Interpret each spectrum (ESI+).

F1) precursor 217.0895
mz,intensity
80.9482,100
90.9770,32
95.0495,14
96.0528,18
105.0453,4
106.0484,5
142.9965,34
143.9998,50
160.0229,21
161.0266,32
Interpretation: Mass differences fit C4H8 to 161.0266. By mass alone: 95.0495 C6H7O+. RT = 705 s Energy setting: 30.

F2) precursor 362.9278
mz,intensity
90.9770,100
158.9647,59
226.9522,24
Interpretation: Likely inorganic or metal-containing ion. Confidence 0.80. RT = 704 s Energy setting: 30.

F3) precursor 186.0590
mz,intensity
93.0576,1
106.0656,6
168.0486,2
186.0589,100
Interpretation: Tentative composition C8H12NO2S+. The call may need more than this one scan. Confidence 0.83. RT = 706 s Energy setting: 30.
Assigned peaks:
- 93.0576 C6H7N+•
- 106.0656 C7H8N+
- 168.0486 C8H10NOS+
- 186.0589 precursor

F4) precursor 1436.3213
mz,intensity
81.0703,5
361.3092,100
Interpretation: A weak lead: CE 22:1, C49H86O2, [2M+Na]+. Another ion of the same compound would help confirm this. Confidence 0.64. RT = 705 s Energy setting: 30.
Assigned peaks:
- 81.0703 C6H9+
- 361.3092 C22H42NaO2+

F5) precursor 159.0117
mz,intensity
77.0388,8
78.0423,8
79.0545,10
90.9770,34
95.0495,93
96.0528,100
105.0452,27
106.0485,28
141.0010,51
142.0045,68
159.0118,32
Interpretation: Ion formula C6H7O3S+; adduct and structure open. Much of the strong signal is not assigned to this ion. The spectrum may be mixed. RT = 704 s Energy setting: 30.

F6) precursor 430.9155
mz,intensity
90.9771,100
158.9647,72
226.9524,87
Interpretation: Reads as salt cluster ion (C6H6O12Na7+). Confidence 0.84. RT = 705 s Energy setting: 30.

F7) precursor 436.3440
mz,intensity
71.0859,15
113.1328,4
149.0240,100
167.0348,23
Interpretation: C26H46NO4+; most likely C26H42O4 as [M+NH4]+. No structure assigned. Confidence 0.93. RT = 706 s Energy setting: 30.
Candidates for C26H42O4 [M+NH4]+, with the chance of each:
- Dinonyl phthalate, CCCCCCCCCOC(=O)c1ccccc1C(=O)OCCCCCCCCC 0.11
- Octyl decyl phthalate, CCCCCCCCCCOC(=O)c1ccccc1C(=O)OCCCCCCCC 0.05
- 1-O-heptyl 2-O-undecyl benzene-1,2-dicarboxylate, CCCCCCCCCCCOC(=O)c1ccccc1C(=O)OCCCCCCC 0.04
- bis(2-ethylheptyl) benzene-1,2-dicarboxylate, CCCCCC(CC)COC(=O)c1ccccc1C(=O)OCC(CC)CCCCC 0.03
- not listed 0.77
Assigned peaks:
- 71.0859 C5H11+
- 149.0240 C8H5O3+
- 167.0348 C8H7O4+

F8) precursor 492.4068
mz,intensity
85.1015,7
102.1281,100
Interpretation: Tentative composition C30H54NO4+. Confidence 0.69. RT = 706 s Energy setting: 30.
Assigned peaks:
- 85.1015 C6H13+
- 102.1281 C6H16N+

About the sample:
MS platform: Thermo Q Exactive Plus Orbitrap
Method: CSH, positive mode
Run type: pooled QC
Sample metadata: material: Jejunum
Dataset: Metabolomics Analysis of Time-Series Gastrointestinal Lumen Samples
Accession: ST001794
